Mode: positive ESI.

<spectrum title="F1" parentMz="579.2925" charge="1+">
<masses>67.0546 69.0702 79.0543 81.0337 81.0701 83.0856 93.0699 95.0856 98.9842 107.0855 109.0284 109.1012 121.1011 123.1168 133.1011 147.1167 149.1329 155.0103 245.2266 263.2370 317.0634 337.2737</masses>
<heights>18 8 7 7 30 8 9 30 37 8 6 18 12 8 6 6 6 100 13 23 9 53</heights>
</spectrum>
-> Tentative composition C27H48O11P+. Confidence 0.81. RT 339 s.
Fragment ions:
337.2737 C21H37O3+
317.0634 C9H18O10P+
263.2370 C18H31O+
245.2266 C18H29+
155.0103 C3H8O5P+
149.1329 C11H17+
109.1012 C8H13+
109.0284 C6H5O2+
107.0855 C8H11+
98.9842 H4O4P+
95.0856 C7H11+
93.0699 C7H9+
83.0856 C6H11+
81.0701 C6H9+
81.0337 C5H5O+
79.0543 C6H7+
69.0702 C5H9+
67.0546 C5H7+

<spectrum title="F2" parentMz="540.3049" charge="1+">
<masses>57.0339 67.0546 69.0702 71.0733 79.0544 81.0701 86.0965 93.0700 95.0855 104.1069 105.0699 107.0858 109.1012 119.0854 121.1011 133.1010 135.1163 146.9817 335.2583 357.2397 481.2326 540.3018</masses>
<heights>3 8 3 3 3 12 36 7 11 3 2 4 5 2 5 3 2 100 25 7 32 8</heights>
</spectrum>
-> Tentatively the lipid LPC 18:3 (C26H48NO7P, [M+Na]+). Confidence 0.64. RT 340 s.
Fragment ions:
540.3018 precursor
481.2326 C23H39NaO7P+ (C3H9N lost)
335.2583 C21H35O3+
146.9817 C2H5NaO4P+
109.1012 C8H13+
95.0855 C7H11+
93.0700 C7H9+
86.0965 C5H12N+
81.0701 C6H9+
67.0546 C5H7+

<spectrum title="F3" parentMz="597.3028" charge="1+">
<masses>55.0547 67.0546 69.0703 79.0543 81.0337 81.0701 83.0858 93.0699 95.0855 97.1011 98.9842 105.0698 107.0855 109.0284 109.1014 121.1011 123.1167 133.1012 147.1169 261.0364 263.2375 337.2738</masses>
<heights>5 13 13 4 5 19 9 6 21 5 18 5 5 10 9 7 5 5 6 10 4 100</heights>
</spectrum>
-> Tentatively the lipid LPI 18:2 (C27H49O12P, [M+H]+). Confidence 0.64. RT 340 s.
Fragment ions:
337.2738 C21H37O3+
263.2375 C18H31O+
261.0364 C6H14O9P+
109.1014 C8H13+
109.0284 C6H5O2+
107.0855 C8H11+
105.0698 C8H9+
98.9842 H4O4P+
97.1011 C7H13+
95.0855 C7H11+
93.0699 C7H9+
83.0858 C6H11+
81.0701 C6H9+
81.0337 C5H5O+
79.0543 C6H7+
69.0703 C5H9+
67.0546 C5H7+
55.0547 C4H7+

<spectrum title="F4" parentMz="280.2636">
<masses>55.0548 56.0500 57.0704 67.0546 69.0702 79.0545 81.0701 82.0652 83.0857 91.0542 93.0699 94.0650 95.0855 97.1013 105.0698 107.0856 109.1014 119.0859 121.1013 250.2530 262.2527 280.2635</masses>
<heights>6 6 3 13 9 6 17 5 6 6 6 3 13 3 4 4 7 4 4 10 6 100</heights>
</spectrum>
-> Tentatively the lipid SPB 18:2;O2 (C18H35NO2, [M+H-H2O]+). Confidence 0.67. RT 341 s.
Fragment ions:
280.2635 precursor
262.2527 C18H32N+ (H2O lost)
250.2530 C17H32N+ (CH2O lost)
119.0859 C9H11+
109.1014 C8H13+
107.0856 C8H11+
105.0698 C8H9+
97.1013 C7H13+
95.0855 C7H11+
94.0650 C6H8N+
93.0699 C7H9+
91.0542 C7H7+
83.0857 C6H11+
82.0652 C5H8N+
81.0701 C6H9+
79.0545 C6H7+
69.0702 C5H9+
67.0546 C5H7+
57.0704 C4H9+
56.0500 C3H6N+
55.0548 C4H7+

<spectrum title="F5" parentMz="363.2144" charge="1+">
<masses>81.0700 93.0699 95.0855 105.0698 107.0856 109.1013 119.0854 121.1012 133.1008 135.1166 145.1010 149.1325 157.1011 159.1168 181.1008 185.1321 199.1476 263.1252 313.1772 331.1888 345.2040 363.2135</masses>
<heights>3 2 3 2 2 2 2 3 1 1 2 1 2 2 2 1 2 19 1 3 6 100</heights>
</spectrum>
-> Tentative composition C19H32NaO5+. This scan alone may not settle the call. Confidence 0.72. RT 342 s.
Fragment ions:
363.2135 precursor
345.2040 C19H30NaO4+ (H2O lost)
331.1888 C18H28NaO4+ (CH4O lost)
263.1252 C13H20NaO4+
199.1476 C15H19+
185.1321 C14H17+
181.1008 C14H13+
157.1011 C12H13+
149.1325 C11H17+
119.0854 C9H11+
109.1013 C8H13+
107.0856 C8H11+
105.0698 C8H9+
95.0855 C7H11+
93.0699 C7H9+
81.0700 C6H9+

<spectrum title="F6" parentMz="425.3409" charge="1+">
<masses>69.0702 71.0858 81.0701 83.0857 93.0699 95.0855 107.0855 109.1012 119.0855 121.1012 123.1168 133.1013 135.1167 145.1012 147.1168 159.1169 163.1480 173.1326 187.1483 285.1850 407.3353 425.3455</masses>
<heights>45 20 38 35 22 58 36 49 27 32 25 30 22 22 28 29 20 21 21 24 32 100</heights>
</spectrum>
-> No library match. Formula candidates: C29H45O2+ (score 0.83, explains 95%). Under C29H45O2+: main product ions: 285.1850 C19H25O2+, 187.1483 C14H19+, 173.1326 C13H17+, 163.1480 C12H19+, 119.0855 C9H11+, 109.1012 C8H13+, 107.0855 C8H11+, 95.0855 C7H11+, 93.0699 C7H9+, 83.0857 C6H11+, 81.0701 C6H9+, 71.0858 C5H11+, 69.0702 C5H9+. RT 342 s.

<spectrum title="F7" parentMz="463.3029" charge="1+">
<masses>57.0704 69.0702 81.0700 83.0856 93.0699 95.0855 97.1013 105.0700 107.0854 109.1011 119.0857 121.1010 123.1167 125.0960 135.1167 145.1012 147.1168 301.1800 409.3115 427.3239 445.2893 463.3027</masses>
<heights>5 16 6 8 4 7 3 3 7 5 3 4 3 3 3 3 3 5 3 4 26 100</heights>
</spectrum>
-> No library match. Formula: undetermined. Fragments with one fitting formula: 125.0960 C8H13O+, 119.0857 C9H11+, 109.1011 C8H13+, 107.0854 C8H11+, 105.0700 C8H9+, 97.1013 C7H13+, 95.0855 C7H11+, 93.0699 C7H9+, 83.0856 C6H11+, 81.0700 C6H9+, 69.0702 C5H9+, 57.0704 C4H9+. RT 346 s.

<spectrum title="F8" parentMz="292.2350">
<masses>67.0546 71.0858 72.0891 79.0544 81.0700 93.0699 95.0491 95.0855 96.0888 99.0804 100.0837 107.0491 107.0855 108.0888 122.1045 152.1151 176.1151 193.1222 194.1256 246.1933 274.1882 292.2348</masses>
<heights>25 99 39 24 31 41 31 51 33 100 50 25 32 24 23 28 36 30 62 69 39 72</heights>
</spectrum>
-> Composition C19H31O2+; not identified further. The selected precursor is its M+1 isotope peak. Confidence 0.94. RT 347 s.

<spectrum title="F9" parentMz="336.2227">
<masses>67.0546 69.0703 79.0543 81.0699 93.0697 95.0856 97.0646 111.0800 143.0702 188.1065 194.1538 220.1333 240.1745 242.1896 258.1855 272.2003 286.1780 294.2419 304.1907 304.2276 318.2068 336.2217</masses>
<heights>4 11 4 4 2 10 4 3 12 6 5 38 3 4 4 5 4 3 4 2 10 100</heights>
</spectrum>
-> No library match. Formula: undetermined. Fragments with one fitting formula: 111.0800 C7H11O+, 97.0646 C6H9O+, 95.0856 C7H11+, 93.0697 C7H9+, 81.0699 C6H9+, 79.0543 C6H7+, 69.0703 C5H9+, 67.0546 C5H7+. RT 347 s.

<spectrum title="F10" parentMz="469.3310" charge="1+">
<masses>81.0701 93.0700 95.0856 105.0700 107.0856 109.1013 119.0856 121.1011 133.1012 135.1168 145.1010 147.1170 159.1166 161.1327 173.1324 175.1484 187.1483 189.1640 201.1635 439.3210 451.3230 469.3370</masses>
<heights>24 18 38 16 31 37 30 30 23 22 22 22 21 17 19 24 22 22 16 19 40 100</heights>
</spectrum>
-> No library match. Formula: undetermined. Precursor loses CH2O to 439.3210. Fragments with one fitting formula: 173.1324 C13H17+, 119.0856 C9H11+, 109.1013 C8H13+, 107.0856 C8H11+, 105.0700 C8H9+, 95.0856 C7H11+, 93.0700 C7H9+, 81.0701 C6H9+. RT 349 s.

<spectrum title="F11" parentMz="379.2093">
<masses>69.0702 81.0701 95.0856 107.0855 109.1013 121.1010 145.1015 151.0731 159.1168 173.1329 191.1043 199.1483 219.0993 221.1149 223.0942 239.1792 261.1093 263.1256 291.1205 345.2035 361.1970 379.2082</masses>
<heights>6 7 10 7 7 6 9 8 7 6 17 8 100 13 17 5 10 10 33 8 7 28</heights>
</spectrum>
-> Tentative composition C19H32NaO6+. This scan alone may not settle the call. Confidence 0.78. RT 349 s.
Fragment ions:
379.2082 precursor
291.1205 C14H20NaO5+ (C5H12O lost)
263.1256 C13H20NaO4+
261.1093 C13H18NaO4+
239.1792 C18H23+
223.0942 C10H16NaO4+
221.1149 C11H18NaO3+
219.0993 C11H16NaO3+
199.1483 C15H19+
191.1043 C10H16NaO2+
173.1329 C13H17+
151.0731 C7H12NaO2+
109.1013 C8H13+
107.0855 C8H11+
95.0856 C7H11+
81.0701 C6H9+
69.0702 C5H9+

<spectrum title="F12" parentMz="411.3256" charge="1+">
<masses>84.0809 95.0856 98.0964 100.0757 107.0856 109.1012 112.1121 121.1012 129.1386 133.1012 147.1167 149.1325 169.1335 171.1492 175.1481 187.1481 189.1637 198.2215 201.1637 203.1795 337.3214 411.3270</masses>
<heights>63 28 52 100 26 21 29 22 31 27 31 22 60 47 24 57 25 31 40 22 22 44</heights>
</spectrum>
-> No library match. Formula: undetermined. Fragments with one fitting formula: 171.1492 C9H19N2O+, 169.1335 C9H17N2O+, 149.1325 C11H17+, 129.1386 C7H17N2+, 112.1121 C7H14N+, 109.1012 C8H13+, 107.0856 C8H11+, 100.0757 C5H10NO+, 98.0964 C6H12N+, 95.0856 C7H11+, 84.0809 C5H10N+. RT 353 s.

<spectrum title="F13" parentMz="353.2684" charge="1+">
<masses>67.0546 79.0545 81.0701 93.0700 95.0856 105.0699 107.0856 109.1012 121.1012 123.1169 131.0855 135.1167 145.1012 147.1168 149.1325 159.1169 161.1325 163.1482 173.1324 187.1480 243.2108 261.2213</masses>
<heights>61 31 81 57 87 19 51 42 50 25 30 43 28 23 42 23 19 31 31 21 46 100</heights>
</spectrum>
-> Tentatively the lipid MG 18:3 (C21H36O4, [M+H]+). Confidence 0.57. RT 355 s.
Fragment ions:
261.2213 C18H29O+ (C3H8O3 lost)
243.2108 C18H27+
187.1480 C14H19+
173.1324 C13H17+
163.1482 C12H19+
149.1325 C11H17+
109.1012 C8H13+
107.0856 C8H11+
105.0699 C8H9+
95.0856 C7H11+
93.0700 C7H9+
81.0701 C6H9+
79.0545 C6H7+
67.0546 C5H7+

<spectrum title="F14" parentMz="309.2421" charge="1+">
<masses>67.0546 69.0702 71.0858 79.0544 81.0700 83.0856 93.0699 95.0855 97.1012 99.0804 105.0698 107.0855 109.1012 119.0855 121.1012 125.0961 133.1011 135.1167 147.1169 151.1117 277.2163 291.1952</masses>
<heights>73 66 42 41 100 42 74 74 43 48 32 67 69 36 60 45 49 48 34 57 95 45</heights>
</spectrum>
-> Likely the lipid FA 18:3;O methyl ester (C19H32O3, [M+H]+). Confidence 0.72. RT 356 s.
Fragment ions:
277.2163 C18H29O2+ (CH4O lost)
151.1117 C10H15O+
125.0961 C8H13O+
119.0855 C9H11+
109.1012 C8H13+
107.0855 C8H11+
105.0698 C8H9+
99.0804 C6H11O+
97.1012 C7H13+
95.0855 C7H11+
93.0699 C7H9+
83.0856 C6H11+
81.0700 C6H9+
79.0544 C6H7+
71.0858 C5H11+
69.0702 C5H9+
67.0546 C5H7+

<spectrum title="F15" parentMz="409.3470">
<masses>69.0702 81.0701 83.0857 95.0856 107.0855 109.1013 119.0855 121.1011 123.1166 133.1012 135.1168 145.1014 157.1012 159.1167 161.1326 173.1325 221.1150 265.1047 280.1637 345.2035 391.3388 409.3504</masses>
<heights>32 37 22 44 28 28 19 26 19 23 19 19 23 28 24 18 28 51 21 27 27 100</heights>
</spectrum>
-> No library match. Formula: undetermined. Fragments with one fitting formula: 173.1325 C13H17+, 157.1012 C12H13+, 119.0855 C9H11+, 109.1013 C8H13+, 107.0855 C8H11+, 95.0856 C7H11+, 83.0857 C6H11+, 81.0701 C6H9+, 69.0702 C5H9+. RT 358 s.

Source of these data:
Source given for the study: environmental samples
Instrument: Q Exactive
Sample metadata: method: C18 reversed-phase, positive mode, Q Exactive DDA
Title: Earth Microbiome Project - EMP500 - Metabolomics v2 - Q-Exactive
